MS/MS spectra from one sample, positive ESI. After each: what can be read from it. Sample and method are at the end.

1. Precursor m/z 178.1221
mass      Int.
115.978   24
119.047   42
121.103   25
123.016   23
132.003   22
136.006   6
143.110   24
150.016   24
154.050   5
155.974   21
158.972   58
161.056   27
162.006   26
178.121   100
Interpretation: Best ion formula, uncertain: C11H16NO+. This scan alone may not settle the call. Some main peaks are unassigned, so the spectrum may be mixed. Retention time: 1.5 min.

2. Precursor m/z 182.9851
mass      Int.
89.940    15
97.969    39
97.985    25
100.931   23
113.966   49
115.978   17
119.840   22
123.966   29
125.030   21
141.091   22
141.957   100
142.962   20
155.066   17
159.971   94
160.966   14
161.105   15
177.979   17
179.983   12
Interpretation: Likely inorganic or metal-containing ion. Estimated probability 0.80. Retention time: 1.0 min.

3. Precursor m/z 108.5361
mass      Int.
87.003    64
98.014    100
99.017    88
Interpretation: Likely inorganic or metal-containing ion. This scan alone may not settle the call. Estimated probability 0.61. Retention time: 1.6 min.

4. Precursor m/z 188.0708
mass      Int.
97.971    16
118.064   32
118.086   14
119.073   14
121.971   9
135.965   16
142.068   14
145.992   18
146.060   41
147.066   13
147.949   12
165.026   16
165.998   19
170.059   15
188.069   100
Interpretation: Main product ions: 146.060 C9H8NO+, 118.064 C8H8N+. Composition C11H10NO2+; not identified further. Retention time: 1.4 min.

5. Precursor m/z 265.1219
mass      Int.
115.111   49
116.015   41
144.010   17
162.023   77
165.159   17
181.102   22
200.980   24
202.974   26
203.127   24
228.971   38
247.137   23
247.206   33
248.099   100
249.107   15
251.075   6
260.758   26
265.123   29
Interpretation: Best ion formula, uncertain: C10H21N2O4S+. This scan alone may not settle the call. Retention time: 1.0 min.

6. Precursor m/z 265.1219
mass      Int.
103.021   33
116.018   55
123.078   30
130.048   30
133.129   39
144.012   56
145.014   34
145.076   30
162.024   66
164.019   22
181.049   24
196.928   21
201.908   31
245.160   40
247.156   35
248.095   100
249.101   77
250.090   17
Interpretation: Best ion formula, uncertain: C10H21N2O4S+. This scan alone may not settle the call. Retention time: 1.1 min.

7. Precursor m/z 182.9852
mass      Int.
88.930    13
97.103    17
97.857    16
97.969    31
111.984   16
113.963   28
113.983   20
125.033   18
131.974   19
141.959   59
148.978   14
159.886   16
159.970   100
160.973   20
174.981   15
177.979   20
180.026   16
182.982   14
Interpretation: Likely inorganic or metal-containing ion. Estimated probability 0.80. Retention time: 1.0 min.

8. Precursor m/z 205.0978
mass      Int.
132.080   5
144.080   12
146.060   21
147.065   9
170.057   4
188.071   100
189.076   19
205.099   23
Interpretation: [M+H]+ of C11H12N2O2, probably Tryptophan, NC(Cc1c[nH]c2ccccc12)C(=O)O. Class: Indoles and derivatives. This scan alone may not settle the call. Estimated probability 0.87. Retention time: 1.3 min.
Candidates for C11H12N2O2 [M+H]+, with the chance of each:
Tryptophan, NC(Cc1c[nH]c2ccccc12)C(=O)O, p=0.87
none of these, p=0.13

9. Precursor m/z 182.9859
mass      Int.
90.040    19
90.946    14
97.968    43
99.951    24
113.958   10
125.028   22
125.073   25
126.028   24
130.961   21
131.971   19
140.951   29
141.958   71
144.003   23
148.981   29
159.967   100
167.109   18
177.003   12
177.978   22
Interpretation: Likely inorganic or metal-containing ion. This scan alone may not settle the call. Estimated probability 0.67. Retention time: 0.8 min.

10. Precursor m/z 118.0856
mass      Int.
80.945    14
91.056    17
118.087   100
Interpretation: Best ion formula, uncertain: C5H12NO2+. This scan alone may not settle the call. Retention time: 1.4 min.

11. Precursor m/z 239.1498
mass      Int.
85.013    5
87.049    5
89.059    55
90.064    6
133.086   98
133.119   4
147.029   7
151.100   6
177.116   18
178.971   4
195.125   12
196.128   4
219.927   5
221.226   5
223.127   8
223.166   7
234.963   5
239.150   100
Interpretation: [M+H]+ of C10H22O6, probably pentaethylene glycol, OCCOCCOCCOCCOCCO. Class: Organooxygen compounds. This scan alone may not settle the call. Estimated probability 0.74. Retention time: 1.8 min.
Candidates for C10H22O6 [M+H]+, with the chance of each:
pentaethylene glycol, OCCOCCOCCOCCOCCO, p=0.74
none of these, p=0.26

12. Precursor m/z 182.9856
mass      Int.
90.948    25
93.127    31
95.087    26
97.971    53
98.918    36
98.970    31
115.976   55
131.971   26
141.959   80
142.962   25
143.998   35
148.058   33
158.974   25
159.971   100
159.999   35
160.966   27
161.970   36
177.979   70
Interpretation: Likely inorganic or metal-containing ion. This scan alone may not settle the call. Estimated probability 0.78. Retention time: 1.1 min.

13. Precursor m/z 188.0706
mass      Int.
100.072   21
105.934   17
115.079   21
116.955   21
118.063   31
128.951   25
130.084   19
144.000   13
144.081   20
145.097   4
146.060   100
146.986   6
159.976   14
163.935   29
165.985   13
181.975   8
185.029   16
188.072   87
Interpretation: Composition C11H10NO2+; not identified further. Some main peaks are unassigned, so the spectrum may be mixed. Retention time: 1.4 min.

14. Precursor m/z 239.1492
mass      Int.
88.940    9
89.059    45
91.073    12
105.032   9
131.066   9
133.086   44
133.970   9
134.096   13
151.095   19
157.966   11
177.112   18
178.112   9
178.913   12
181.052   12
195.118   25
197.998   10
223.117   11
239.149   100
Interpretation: Peaks explained: 133.086 C6H13O3+, 89.059 C4H9O2+. Tentatively pentaethylene glycol, OCCOCCOCCOCCOCCO or a related isomer (C10H22O6, [M+H]+). Retention time: 1.8 min.

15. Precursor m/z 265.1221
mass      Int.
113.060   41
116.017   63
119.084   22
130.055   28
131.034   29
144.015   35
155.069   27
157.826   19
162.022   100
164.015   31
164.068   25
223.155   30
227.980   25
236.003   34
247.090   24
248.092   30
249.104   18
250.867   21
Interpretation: Best ion formula, uncertain: C10H21N2O4S+. This scan alone may not settle the call. Retention time: 1.0 min.

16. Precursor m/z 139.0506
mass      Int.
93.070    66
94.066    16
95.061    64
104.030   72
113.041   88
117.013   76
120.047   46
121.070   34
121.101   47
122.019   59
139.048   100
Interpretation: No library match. No formula scored well. Losses from the precursor: CO2 to 95.061. Small ions: 95.061 C5H7N2+. Retention time: 1.9 min.

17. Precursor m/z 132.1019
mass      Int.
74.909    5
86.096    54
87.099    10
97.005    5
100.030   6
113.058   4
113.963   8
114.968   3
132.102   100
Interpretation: Likely formula C6H13NO2 ([M+H]+, ion C6H14NO2+). Class: Carboxylic acids and derivatives. This scan alone may not settle the call. Estimated probability 0.81. Retention time: 0.8 min.
Candidates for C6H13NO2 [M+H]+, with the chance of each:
Leucine, CC(C)CC(N)C(=O)O, p=0.19
Isoleucine, CCC(C)C(N)C(=O)O, p=0.04
none of these, p=0.77

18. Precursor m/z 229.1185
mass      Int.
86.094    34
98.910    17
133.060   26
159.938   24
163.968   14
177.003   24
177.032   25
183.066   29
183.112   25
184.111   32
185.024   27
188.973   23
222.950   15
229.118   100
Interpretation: Composition C10H17N2O4+; not identified further. This scan alone may not settle the call. Retention time: 1.5 min.

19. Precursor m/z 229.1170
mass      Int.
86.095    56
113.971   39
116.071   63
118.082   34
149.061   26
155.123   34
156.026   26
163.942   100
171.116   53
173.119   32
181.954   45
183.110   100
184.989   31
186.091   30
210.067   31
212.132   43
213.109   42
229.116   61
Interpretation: Composition C10H17N2O4+; not identified further. This scan alone may not settle the call. Some main peaks are unassigned, so the spectrum may be mixed. Retention time: 1.6 min.

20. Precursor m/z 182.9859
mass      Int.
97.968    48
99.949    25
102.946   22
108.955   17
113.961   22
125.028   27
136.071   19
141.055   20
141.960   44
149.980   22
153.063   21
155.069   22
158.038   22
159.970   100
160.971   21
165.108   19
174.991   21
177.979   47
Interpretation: Likely inorganic or metal-containing ion. This scan alone may not settle the call. Estimated probability 0.78. Retention time: 1.3 min.

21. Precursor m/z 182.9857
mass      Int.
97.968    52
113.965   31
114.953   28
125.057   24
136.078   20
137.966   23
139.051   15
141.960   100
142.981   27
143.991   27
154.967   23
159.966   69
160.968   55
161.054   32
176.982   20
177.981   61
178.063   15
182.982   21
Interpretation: Likely inorganic or metal-containing ion. This scan alone may not settle the call. Estimated probability 0.78. Retention time: 1.2 min.

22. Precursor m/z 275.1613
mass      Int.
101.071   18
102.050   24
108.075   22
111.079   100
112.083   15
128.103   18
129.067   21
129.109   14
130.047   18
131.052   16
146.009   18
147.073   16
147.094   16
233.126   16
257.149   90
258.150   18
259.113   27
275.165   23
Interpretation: Best ion formula, uncertain: C12H23N2O5+. This scan alone may not settle the call. Estimated probability 0.80. Retention time: 1.9 min.
Candidates, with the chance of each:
2-[[(E)-hept-2-enoyl]amino]pentanedioic acid, CCCCC=CC(=O)NC(CCC(=O)O)C(=O)O as [M+NH4]+, p=0.11
N(2)-(3-hydroxy-3-methylhexanoyl)-glutamine, CCCC(C)(O)CC(=O)NC(CCC(N)=O)C(=O)O as [M+H]+, p=0.06
none of these, p=0.83

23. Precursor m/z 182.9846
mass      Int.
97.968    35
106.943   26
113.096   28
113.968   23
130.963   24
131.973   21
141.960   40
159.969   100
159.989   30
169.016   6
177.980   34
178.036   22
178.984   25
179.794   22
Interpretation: Likely inorganic or metal-containing ion. Estimated probability 0.80. Retention time: 1.5 min.

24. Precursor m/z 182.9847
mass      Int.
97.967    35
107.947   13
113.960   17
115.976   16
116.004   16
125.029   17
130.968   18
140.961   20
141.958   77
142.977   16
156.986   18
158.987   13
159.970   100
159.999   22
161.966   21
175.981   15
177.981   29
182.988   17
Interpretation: Likely inorganic or metal-containing ion. Estimated probability 0.80. Retention time: 1.3 min.

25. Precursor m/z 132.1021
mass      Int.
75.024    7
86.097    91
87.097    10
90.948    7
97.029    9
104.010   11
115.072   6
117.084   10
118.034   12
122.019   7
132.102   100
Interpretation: Likely formula C6H13NO2 ([M+H]+, ion C6H14NO2+). Class: Carboxylic acids and derivatives. This scan alone may not settle the call. Estimated probability 0.81. Retention time: 1.4 min.
Candidates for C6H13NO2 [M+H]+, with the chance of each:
Leucine, CC(C)CC(N)C(=O)O, p=0.14
Isoleucine, CCC(C)C(N)C(=O)O, p=0.04
none of these, p=0.82

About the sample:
Sample origin: Homo sapiens
Instrument: maXis
Clinical group: healthy
Treatment: common beauty products applied
Method: C18 positive ESI, maXis Q-TOF
Time: week 6
Material: skin swab, Armpit
Title: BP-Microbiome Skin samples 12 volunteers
